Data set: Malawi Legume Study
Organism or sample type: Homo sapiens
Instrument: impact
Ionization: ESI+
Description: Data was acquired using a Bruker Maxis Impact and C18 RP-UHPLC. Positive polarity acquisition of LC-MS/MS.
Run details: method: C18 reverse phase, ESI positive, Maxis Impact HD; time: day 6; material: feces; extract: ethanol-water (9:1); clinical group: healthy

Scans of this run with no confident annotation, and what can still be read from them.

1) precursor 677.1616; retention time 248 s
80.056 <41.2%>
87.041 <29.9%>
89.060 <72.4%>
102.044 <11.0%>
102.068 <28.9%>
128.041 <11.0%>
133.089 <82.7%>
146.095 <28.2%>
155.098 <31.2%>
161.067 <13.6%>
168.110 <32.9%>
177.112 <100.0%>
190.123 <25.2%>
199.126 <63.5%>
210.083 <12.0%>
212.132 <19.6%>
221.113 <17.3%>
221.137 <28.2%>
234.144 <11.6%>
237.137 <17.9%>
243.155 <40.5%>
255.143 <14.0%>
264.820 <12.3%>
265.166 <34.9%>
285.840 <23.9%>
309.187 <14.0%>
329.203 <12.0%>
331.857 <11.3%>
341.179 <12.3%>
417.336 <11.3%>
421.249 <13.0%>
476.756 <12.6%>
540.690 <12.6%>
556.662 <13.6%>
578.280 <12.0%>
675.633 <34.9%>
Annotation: Low-mass fragments fit 89.060 C4H9O2+. Often a marker: 89.060 (polyethylene glycol unit); isomers are possible.

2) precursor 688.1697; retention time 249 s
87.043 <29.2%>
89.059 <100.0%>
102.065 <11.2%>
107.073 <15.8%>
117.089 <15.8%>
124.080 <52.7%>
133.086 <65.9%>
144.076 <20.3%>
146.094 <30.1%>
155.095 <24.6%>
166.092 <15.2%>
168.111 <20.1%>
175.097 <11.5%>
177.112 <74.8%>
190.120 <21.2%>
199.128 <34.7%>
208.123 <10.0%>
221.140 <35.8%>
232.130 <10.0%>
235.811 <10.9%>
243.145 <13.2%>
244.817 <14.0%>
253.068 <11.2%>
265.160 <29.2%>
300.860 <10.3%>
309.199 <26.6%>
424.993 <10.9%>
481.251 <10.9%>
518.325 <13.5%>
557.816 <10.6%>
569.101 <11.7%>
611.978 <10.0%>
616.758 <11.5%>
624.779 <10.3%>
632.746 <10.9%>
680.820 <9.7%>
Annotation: Low-mass fragments fit 133.086 C6H13O3+, 89.059 C4H9O2+. Often a marker: 133.086 (polyethylene glycol unit), 89.059 (polyethylene glycol unit); isomers are possible.

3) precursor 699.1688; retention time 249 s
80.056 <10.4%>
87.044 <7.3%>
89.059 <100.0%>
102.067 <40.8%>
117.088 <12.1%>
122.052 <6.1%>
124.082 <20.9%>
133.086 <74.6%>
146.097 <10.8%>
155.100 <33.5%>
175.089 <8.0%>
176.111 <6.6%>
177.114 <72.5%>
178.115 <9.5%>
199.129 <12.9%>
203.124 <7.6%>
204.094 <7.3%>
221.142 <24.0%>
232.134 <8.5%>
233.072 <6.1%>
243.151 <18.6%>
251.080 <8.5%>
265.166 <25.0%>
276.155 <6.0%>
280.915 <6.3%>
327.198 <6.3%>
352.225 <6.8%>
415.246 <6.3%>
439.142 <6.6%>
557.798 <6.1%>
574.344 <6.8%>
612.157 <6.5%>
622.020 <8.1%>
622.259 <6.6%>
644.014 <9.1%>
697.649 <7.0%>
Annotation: Low-mass fragments fit 146.097 C10H12N+, 133.086 C6H13O3+, 89.059 C4H9O2+, 87.044 C4H7O2+. Often a marker: 133.086 (polyethylene glycol unit), 89.059 (polyethylene glycol unit); isomers are possible.

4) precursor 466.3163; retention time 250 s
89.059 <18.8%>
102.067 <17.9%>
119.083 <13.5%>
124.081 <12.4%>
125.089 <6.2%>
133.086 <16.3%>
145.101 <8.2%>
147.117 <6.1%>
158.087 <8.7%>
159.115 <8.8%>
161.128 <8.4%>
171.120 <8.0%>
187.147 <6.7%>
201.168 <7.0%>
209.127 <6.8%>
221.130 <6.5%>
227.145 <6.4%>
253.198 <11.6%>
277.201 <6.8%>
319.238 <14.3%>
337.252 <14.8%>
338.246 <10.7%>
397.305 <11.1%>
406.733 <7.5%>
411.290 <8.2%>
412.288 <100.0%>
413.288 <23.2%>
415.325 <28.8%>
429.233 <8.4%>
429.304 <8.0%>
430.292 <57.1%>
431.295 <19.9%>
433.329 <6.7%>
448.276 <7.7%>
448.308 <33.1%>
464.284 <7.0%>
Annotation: The ion is C26H44NO6+.

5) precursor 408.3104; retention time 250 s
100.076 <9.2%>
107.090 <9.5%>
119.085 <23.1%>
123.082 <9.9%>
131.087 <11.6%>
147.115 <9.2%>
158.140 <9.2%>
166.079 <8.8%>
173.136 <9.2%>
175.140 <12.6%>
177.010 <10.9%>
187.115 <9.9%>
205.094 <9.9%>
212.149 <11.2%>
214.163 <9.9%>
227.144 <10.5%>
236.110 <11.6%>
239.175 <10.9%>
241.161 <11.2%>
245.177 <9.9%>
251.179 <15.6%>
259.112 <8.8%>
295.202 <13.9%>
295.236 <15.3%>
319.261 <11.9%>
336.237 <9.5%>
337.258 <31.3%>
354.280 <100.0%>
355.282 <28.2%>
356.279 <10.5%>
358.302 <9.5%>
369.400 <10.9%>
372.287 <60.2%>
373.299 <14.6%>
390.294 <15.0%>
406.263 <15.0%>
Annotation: The ion is C24H42NO4+.

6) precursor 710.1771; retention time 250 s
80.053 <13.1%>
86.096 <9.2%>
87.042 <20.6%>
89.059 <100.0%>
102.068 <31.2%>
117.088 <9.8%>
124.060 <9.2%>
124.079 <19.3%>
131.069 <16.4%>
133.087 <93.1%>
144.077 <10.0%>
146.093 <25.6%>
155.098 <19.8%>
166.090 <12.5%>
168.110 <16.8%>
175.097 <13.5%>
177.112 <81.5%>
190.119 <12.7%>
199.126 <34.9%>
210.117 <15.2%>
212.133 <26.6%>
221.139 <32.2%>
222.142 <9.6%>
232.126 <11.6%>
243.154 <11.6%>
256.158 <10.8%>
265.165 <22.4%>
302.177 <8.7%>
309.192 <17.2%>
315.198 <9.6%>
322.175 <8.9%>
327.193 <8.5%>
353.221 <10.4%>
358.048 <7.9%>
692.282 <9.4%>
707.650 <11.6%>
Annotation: Low-mass fragments fit 133.087 C6H13O3+, 89.059 C4H9O2+, 86.096 C5H12N+. Often a marker: 133.087 (polyethylene glycol unit), 89.059 (polyethylene glycol unit); isomers are possible.

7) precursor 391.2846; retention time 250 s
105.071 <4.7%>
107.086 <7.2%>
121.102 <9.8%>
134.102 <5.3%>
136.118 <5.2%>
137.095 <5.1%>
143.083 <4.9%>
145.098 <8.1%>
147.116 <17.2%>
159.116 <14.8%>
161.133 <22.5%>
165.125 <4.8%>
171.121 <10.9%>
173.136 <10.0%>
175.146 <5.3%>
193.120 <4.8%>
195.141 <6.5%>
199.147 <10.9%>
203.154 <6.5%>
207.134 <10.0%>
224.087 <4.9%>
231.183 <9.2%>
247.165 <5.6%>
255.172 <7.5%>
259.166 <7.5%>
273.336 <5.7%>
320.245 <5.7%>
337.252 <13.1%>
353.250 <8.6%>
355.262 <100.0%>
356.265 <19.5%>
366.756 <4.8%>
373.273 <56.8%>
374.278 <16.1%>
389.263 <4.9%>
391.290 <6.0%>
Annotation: The ion is C24H39O4+.

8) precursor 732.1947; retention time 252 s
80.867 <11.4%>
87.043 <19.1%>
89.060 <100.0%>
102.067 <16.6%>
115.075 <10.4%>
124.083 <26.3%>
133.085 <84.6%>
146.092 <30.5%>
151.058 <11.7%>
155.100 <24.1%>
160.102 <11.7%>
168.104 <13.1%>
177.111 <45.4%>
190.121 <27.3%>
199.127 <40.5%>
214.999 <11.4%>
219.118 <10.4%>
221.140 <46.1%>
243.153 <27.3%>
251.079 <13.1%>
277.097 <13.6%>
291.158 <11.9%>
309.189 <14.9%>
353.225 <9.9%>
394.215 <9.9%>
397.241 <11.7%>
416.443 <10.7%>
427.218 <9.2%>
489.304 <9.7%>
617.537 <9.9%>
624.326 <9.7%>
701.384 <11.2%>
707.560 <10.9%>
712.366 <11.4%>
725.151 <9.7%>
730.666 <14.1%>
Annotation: Best ion formula, uncertain: C37H34NO15+. This scan alone may not settle the call.

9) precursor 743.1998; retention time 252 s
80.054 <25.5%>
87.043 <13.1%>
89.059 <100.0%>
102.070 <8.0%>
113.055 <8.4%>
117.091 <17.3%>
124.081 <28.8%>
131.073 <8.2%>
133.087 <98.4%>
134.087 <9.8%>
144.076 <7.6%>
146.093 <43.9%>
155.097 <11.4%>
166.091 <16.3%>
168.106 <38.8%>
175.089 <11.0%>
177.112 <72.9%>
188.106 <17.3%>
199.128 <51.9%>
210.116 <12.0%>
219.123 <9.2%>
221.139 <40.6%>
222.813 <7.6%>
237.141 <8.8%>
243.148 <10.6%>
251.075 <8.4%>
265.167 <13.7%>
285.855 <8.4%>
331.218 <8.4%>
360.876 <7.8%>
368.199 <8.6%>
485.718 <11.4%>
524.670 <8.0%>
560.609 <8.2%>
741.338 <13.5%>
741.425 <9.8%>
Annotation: Low-mass fragments fit 144.076 C5H10N3O2+, 89.059 C4H9O2+. Often a marker: 89.059 (polyethylene glycol unit); isomers are possible.

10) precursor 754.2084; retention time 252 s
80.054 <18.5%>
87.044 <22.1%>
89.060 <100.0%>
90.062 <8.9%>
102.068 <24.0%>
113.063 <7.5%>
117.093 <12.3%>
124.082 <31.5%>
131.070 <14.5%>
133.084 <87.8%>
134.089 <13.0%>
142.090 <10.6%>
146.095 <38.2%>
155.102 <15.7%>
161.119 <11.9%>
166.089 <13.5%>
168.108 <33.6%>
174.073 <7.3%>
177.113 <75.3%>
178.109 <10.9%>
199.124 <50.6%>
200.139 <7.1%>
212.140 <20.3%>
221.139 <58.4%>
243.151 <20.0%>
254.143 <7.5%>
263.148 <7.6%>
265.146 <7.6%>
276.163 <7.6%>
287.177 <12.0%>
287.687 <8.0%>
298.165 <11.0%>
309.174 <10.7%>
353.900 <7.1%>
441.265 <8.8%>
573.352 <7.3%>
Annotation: Low-mass fragments fit 89.060 C4H9O2+, 87.044 C4H7O2+. Often a marker: 89.060 (polyethylene glycol unit); isomers are possible.

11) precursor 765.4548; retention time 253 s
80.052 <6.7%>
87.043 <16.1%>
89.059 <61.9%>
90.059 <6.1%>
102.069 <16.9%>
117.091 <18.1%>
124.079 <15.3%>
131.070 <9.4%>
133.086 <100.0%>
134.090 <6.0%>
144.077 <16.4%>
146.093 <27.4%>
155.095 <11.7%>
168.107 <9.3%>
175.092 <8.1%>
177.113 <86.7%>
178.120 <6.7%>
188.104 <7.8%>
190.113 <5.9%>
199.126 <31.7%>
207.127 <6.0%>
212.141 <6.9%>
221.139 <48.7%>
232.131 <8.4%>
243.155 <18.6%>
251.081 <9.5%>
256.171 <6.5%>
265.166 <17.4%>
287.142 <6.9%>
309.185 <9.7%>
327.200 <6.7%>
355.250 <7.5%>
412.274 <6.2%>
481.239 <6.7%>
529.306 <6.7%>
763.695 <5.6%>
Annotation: Low-mass fragments fit 117.091 C6H13O2+, 89.059 C4H9O2+. Often a marker: 89.059 (polyethylene glycol unit); isomers are possible.

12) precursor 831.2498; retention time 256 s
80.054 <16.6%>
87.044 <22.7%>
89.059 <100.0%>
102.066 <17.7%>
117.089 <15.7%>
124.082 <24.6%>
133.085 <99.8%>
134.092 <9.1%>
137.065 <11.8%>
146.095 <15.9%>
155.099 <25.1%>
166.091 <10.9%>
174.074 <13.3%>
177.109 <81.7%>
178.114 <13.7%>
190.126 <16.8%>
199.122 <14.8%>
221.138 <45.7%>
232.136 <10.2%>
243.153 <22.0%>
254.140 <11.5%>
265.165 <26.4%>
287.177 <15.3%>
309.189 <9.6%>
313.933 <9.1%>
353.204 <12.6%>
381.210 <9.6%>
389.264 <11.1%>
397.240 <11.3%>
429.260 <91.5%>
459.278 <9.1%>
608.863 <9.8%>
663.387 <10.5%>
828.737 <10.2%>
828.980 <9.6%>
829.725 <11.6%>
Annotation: Low-mass fragments fit 102.066 C3H8N3O+, 89.059 C4H9O2+, 87.044 C4H7O2+. Often a marker: 89.059 (polyethylene glycol unit); isomers are possible.

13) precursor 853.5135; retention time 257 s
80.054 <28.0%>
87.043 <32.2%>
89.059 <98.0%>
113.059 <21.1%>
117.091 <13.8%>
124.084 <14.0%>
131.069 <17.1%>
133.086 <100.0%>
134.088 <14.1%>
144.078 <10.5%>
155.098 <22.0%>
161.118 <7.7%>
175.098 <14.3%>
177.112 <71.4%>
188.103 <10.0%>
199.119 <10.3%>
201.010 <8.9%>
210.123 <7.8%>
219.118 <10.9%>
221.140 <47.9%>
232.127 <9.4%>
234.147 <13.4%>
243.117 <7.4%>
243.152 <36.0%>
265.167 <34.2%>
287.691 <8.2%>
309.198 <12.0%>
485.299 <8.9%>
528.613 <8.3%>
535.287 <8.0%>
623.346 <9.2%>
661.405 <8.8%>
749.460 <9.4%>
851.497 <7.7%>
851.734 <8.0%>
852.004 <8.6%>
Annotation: Low-mass fragments fit 133.086 C6H13O3+, 117.091 C6H13O2+, 89.059 C4H9O2+. Often a marker: 133.086 (polyethylene glycol unit), 89.059 (polyethylene glycol unit); isomers are possible.

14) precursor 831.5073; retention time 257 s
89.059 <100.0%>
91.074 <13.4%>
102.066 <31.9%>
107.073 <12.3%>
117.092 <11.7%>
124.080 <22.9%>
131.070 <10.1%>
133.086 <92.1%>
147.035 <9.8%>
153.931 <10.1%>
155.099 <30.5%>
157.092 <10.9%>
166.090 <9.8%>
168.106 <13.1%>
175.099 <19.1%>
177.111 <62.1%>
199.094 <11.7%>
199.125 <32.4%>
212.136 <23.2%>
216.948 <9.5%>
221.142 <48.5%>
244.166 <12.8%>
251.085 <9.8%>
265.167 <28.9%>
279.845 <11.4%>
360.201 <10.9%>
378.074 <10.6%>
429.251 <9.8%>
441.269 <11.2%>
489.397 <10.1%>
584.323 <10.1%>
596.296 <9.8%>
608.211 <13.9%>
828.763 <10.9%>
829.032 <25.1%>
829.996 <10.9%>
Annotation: Low-mass fragments fit 131.070 C6H11O3+, 102.066 C3H8N3O+, 89.059 C4H9O2+. Often a marker: 89.059 (polyethylene glycol unit); isomers are possible.

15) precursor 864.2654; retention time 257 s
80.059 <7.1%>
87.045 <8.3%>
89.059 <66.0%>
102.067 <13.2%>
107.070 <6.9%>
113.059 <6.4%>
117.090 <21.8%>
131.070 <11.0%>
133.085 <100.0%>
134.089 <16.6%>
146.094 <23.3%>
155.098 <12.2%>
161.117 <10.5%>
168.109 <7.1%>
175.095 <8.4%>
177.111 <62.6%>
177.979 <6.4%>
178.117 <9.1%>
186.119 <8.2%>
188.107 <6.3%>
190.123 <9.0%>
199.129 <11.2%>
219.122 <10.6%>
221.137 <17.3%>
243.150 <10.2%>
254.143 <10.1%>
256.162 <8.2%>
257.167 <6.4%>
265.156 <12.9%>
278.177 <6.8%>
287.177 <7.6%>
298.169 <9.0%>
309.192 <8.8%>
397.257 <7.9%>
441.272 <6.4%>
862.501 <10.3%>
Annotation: Low-mass fragments fit 161.117 C8H17O3+, 131.070 C6H11O3+, 107.070 C4H11O3+, 89.059 C4H9O2+. Often a marker: 89.059 (polyethylene glycol unit); isomers are possible.

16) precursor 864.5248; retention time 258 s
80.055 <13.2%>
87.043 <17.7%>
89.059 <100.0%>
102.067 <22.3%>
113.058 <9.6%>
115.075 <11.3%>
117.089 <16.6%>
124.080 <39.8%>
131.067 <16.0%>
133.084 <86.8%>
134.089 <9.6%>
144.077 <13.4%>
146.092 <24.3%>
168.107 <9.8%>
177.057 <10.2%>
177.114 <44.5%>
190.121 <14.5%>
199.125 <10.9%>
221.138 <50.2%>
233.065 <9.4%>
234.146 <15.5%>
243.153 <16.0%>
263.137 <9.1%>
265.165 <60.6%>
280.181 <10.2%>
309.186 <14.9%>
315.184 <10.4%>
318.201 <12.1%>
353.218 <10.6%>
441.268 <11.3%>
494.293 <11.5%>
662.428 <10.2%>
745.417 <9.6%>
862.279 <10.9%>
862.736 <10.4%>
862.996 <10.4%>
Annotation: Low-mass fragments fit 146.092 C5H12N3O2+, 144.077 C5H10N3O2+.
